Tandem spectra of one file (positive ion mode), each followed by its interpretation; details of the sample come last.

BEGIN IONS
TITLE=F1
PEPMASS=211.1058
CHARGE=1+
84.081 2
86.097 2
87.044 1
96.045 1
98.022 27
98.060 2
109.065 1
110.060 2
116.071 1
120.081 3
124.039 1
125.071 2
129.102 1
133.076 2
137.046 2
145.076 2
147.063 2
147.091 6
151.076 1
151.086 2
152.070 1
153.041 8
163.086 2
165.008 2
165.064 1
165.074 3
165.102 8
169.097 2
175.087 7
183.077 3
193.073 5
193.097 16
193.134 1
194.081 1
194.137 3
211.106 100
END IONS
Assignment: Fragments with one fitting formula: 147.091 C9H11N2+, 137.046 C5H5N4O+, 98.060 C5H8NO+, 87.044 C4H7O2+, 86.097 C5H12N+, 84.081 C5H10N+. RT 0.9 min.

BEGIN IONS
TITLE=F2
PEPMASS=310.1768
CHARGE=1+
84.081 3
86.097 2
88.113 2
97.029 1
98.061 17 C5H8NO+
110.071 2
113.021 1
116.071 21 C5H10NO2+
118.050 1
120.081 7 C8H10N+
126.055 23 C6H8NO2+
132.081 2
133.032 3
136.062 1
136.076 3
155.016 4
160.061 1
165.055 1
166.086 3
167.016 4
167.118 6 C9H15N2O+
182.081 2
184.043 2
193.097 1
195.113 17 C10H15N2O2+
212.014 1
213.123 100 C10H17N2O3+ loss of C5H7NO
230.049 1
244.097 2
246.113 1
264.090 2
264.123 4
264.170 3
292.119 6
292.173 2
310.176 65 precursor
END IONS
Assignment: [M+H]+ of C15H23N3O4; probably Pro-Pro-Pro, O=C(O)C1CCCN1C(=O)C1CCCN1C(=O)C1CCCN1 or a near isomer. Confidence 0.75. RT 0.9 min.
Possible structures for C15H23N3O4 [M+H]+ (probability): Pro-Pro-Pro, O=C(O)C1CCCN1C(=O)C1CCCN1C(=O)C1CCCN1 (75%); none of these (25%)

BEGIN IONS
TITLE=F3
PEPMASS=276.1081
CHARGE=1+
81.034 2
84.045 4
84.081 1
86.097 10 C5H12N+
88.113 4
96.045 5 C5H6NO+
97.029 2
98.060 6 C5H8NO+
99.045 1
99.056 3
109.029 3
117.066 4
126.055 17 C6H8NO2+
127.039 1
130.086 2
132.102 7 C6H14NO2+
138.055 100 C7H8NO2+
143.118 1
144.066 21 C6H10NO3+
145.061 3
159.121 1
168.066 18 C8H10NO3+
173.129 7
186.076 13 C8H12NO4+ loss of C3H6O3
189.123 1
201.123 2
219.134 2
230.139 1
258.064 1
258.142 1
258.171 2
276.109 4 precursor
END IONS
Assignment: [M+H-H2O]+ of C11H19NO8, probably N-Acetylmuramic Acid, CC(=O)NC1C(O)OC(CO)C(O)C1OC(C)C(=O)O. Class: Organooxygen compounds. Confidence 0.76. RT 0.9 min.
Possible structures (probability): N-Acetylmuramic Acid, CC(=O)NC1C(O)OC(CO)C(O)C1OC(C)C(=O)O as [M+H-H2O]+ (76%); CC(O)=NC1C2OCC(O2)C(O)C1OC(C)C(=O)O as [M+H]+ (13%); none of these (11%)

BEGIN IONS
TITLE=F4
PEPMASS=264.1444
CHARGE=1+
81.034 5 C5H5O+
88.113 3
96.045 1
97.029 5 C5H5O2+
110.060 2
112.040 1
126.055 1
130.123 4
140.107 2
144.066 3
158.045 3
160.133 2
166.123 8 C10H16NO+ loss of CH6O5
172.060 15
184.133 2
190.071 28 C7H12NO5+ loss of C4H10O
228.123 54 C11H18NO4+ loss of 2 H2O
246.134 100 C11H20NO5+ loss of H2O
264.144 65 precursor
END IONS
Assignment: [M+H]+ of C11H21NO6; a weak lead is 3,4,5,6-tetrahydroxy-N-(3-methylbutyl)oxane-2-carboxamide, CC(C)CCNC(=O)C1OC(O)C(O)C(O)C1O or something close to it. Class: Organooxygen compounds. Confidence 0.58. RT 0.9 min.
Possible structures for C11H21NO6 [M+H]+ (probability): 3,4,5,6-tetrahydroxy-N-(3-methylbutyl)oxane-2-carboxamide, CC(C)CCNC(=O)C1OC(O)C(O)C(O)C1O (58%); 3,4,5,6-tetrahydroxy-N-pentyloxane-2-carboxamide, CCCCCNC(=O)C1OC(O)C(O)C(O)C1O (15%); none of these (27%)

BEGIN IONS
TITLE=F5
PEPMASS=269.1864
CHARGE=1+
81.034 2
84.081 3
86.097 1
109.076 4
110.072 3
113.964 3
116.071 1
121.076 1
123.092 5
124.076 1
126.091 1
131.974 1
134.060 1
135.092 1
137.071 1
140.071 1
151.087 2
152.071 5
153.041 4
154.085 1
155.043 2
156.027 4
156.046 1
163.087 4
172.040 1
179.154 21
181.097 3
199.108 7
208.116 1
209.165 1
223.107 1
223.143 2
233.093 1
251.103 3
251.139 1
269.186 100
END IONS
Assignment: Fragments with one fitting formula: 152.071 C8H10NO2+, 151.087 C8H11N2O+, 135.092 C8H11N2+, 126.091 C7H12NO+, 124.076 C7H10NO+, 123.092 C7H11N2+, 121.076 C7H9N2+, 109.076 C6H9N2+, 86.097 C5H12N+, 84.081 C5H10N+, 81.034 C5H5O+. Candidate ion formulas, none certain: C14H25N2O3+, score 0.16. RT 1.0 min.

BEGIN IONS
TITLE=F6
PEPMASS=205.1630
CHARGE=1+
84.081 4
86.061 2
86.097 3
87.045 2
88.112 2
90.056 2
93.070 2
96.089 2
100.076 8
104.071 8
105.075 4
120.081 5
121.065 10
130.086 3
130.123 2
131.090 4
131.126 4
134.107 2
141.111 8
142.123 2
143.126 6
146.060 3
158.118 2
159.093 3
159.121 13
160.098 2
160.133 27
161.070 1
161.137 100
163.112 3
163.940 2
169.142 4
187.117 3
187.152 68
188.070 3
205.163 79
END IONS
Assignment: Composition C10H22NO3+; not identified further. The selected precursor is its M+1 isotope peak. RT 1.0 min.

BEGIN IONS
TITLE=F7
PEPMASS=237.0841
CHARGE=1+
83.050 1 C5H7O+
84.081 1 C5H10N+
86.097 1 C5H12N+
92.048 1 C4H7NNa+
94.065 1 C6H8N+
101.060 1
118.065 1
120.081 6 C8H10N+
123.006 1
129.103 1 C6H13N2O+
136.076 2 C8H10NO+
137.046 19
138.053 3 C5H9NNaO2+ loss of C4H5NO2
140.032 24 C4H7NNaO3+ loss of C5H7NO
140.068 1 C5H11NNaO2+ loss of C4H3NO2
146.060 2 C9H8NO+ loss of H6NNaO3
150.055 1
174.055 1
175.123 1
191.081 1
191.120 1
192.064 3
192.102 1
202.051 1
219.075 1
219.111 1
219.168 1
220.058 5 C9H11NNaO4+ loss of NH3
222.074 1
237.084 100 precursor
END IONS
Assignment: Tentative composition C9H14N2NaO4+. Confidence 0.59. RT 0.9 min.
Possible structures for C9H14N2O4 [M+Na]+ (probability): NC(=O)CCC(=O)N1CCCC1C(=O)O (in silico) (12%); none of these (88%)

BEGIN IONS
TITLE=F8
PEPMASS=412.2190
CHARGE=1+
75.056 2
81.034 2
84.081 1
85.029 7 C4H5O2+
86.097 10 C5H12N+
88.113 3
97.029 3
99.045 2
100.112 5 C6H14N+
127.039 4
132.102 12 C6H14NO2+
140.070 1
142.122 1
143.118 25
145.049 3
154.122 1
158.081 2
166.123 5 C10H16NO+
171.113 3
176.092 7 C7H14NO4+
189.123 21
196.133 2
202.144 2
214.144 17 C11H20NO3+
232.154 100 C11H22NO4+
250.165 3
358.186 1
376.196 10 C17H30NO8+ loss of 2 H2O
394.207 56 C17H32NO9+ loss of H2O
412.218 9 precursor
END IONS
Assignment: Tentative composition C17H34NO10+. Confidence 0.56. RT 0.9 min.

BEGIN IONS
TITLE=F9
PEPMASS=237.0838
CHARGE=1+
83.050 2 C5H7O+
84.081 1 C5H10N+
86.097 1
92.047 1
94.066 1
101.060 1
120.081 1
123.006 1
129.103 1
136.076 2 C8H10NO+
137.046 20
138.053 3 C5H9NNaO2+ loss of C4H5NO2
140.032 25 C4H7NNaO3+ loss of C5H7NO
140.068 1
146.060 1 C9H8NO+ loss of H6NNaO3
150.055 1
164.070 1
174.055 1
191.118 1
192.065 3
192.102 1
202.050 1
219.110 1
220.058 5 C9H11NNaO4+ loss of NH3
237.084 100 precursor
END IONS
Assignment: Tentative composition C9H14N2NaO4+. Confidence 0.59. RT 0.8 min.
Possible structures for C9H14N2O4 [M+Na]+ (probability): NC(=O)CCC(=O)N1CCCC1C(=O)O (in silico) (12%); none of these (88%)

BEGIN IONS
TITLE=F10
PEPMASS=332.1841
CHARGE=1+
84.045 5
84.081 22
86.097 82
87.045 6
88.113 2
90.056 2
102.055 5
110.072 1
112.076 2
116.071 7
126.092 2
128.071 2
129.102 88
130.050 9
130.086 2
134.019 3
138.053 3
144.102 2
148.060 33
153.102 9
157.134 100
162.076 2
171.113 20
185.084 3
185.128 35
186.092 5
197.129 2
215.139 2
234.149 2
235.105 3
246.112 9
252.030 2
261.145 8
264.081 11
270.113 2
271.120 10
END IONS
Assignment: Fragments with one fitting formula: 171.113 C8H15N2O2+, 157.134 C8H17N2O+, 153.102 C8H13N2O+, 130.050 C5H8NO3+, 129.102 C6H13N2O+, 116.071 C5H10NO2+, 102.055 C4H8NO2+, 87.045 C4H7O2+, 86.097 C5H12N+, 84.081 C5H10N+, 84.045 C4H6NO+. Commonly read as 86.097 (leucine or isoleucine immonium), 84.081 (lysine or pipecolate immonium), though other structures fit. RT 1.0 min.

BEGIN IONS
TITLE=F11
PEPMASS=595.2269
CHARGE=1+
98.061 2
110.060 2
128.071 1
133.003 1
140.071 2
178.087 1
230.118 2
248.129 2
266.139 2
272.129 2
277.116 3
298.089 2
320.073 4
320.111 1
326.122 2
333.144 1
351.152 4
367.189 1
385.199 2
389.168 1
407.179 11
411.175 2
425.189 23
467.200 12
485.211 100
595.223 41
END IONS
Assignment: Candidate ion formulas, none certain: C29H36N2NaO10+, score 0.09. RT 0.9 min.

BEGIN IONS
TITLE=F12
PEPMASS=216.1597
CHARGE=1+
81.034 2 C5H5O+
84.045 2
84.081 3 C5H10N+
84.960 2
86.061 1
86.097 3 C5H12N+
87.045 2
88.112 2
96.081 1
98.061 2
100.076 1
100.113 13 C6H14N+
102.056 1
110.061 1
114.056 1
116.071 18 C5H10NO2+
117.074 16
124.076 3
128.071 2 C6H10NO2+ loss of C5H12O
130.123 9 C7H16NO+ loss of C4H6O2
142.086 4 C7H12NO2+ loss of C4H10O
146.081 1
152.070 6
160.097 9 C7H14NO3+ loss of C4H8
165.007 2
170.081 6
170.118 2 C9H16NO2+ loss of C2H6O
171.085 2
184.097 4
193.002 1
198.076 7
198.095 2
198.113 2
198.149 33 C11H20NO2+ loss of H2O
199.080 44
216.159 100 precursor
END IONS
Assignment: Tentative composition C11H22NO3+. Confidence 0.74. RT 0.9 min.

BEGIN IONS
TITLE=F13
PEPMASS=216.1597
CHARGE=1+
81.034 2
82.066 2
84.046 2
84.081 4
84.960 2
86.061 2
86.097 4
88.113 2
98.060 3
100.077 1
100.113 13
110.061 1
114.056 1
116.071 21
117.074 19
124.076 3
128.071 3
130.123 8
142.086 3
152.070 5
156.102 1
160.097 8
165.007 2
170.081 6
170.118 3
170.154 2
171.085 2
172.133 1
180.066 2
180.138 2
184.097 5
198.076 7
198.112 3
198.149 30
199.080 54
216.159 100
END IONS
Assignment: Tentative composition C11H22NO3+. RT 0.8 min.

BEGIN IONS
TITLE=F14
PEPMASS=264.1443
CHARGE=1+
81.034 11 C5H5O+
88.113 3
96.045 4
97.029 5 C5H5O2+
100.112 1
110.060 5 C6H8NO+
126.055 1
130.123 4 C7H16NO+
140.107 2
144.066 3
154.050 1
158.045 3
160.133 2
162.055 1
166.123 27 C10H16NO+ loss of CH6O5
172.060 11
184.133 2
190.071 23 C7H12NO5+ loss of C4H10O
199.039 1
200.128 2
228.123 73 C11H18NO4+ loss of 2 H2O
246.133 100 C11H20NO5+ loss of H2O
264.144 87 precursor
END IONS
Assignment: [M+H]+ of C11H21NO6; a weak lead is 3,4,5,6-tetrahydroxy-N-(3-methylbutyl)oxane-2-carboxamide, CC(C)CCNC(=O)C1OC(O)C(O)C(O)C1O or something close to it. Class: Organooxygen compounds. Confidence 0.58. RT 0.8 min.
Possible structures for C11H21NO6 [M+H]+ (probability): 3,4,5,6-tetrahydroxy-N-(3-methylbutyl)oxane-2-carboxamide, CC(C)CCNC(=O)C1OC(O)C(O)C(O)C1O (58%); 3,4,5,6-tetrahydroxy-N-pentyloxane-2-carboxamide, CCCCCNC(=O)C1OC(O)C(O)C(O)C1O (15%); none of these (27%)

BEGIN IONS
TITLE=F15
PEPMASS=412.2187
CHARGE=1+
81.034 1
84.081 2
85.029 7 C4H5O2+
86.097 4
87.044 1
88.113 3
91.039 1
97.029 3
99.045 2
100.113 5 C6H14N+
105.070 1
115.039 1
116.071 1
127.039 4
130.123 1
132.102 5 C6H14NO2+
143.118 8
145.049 4
152.057 1
154.123 2
158.081 2
166.123 6 C10H16NO+
176.092 7 C7H14NO4+
189.124 6
196.133 2
202.144 2
214.144 18 C11H20NO3+
232.154 100 C11H22NO4+
250.165 2
296.100 3
358.187 1
376.197 10 C17H30NO8+ loss of 2 H2O
394.207 56 C17H32NO9+ loss of H2O
412.219 11 precursor
END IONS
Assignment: Tentative composition C17H34NO10+. Confidence 0.56. RT 1.0 min.

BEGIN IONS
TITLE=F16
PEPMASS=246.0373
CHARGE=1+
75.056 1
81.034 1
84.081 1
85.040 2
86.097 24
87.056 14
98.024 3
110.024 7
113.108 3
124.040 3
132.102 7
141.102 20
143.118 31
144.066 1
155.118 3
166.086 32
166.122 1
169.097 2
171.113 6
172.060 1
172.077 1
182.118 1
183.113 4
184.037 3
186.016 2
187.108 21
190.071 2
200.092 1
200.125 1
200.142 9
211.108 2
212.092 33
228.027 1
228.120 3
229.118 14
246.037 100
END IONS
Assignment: Composition C10H9NNaO5+; not identified further. This ion alone may not settle the call. Much of the strong signal is not assigned to this ion. RT 0.9 min.

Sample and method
Organism: Mus musculus
Instrument: Q Exactive
Preparation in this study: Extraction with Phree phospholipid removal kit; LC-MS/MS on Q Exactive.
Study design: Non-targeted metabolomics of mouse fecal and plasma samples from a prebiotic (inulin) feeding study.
Treatment: inulin prebiotic
Extract: Phree phospholipid removal kit
Material: feces
Dataset: Plasma and Fecal Samples
Tags: metabolomics, plasma
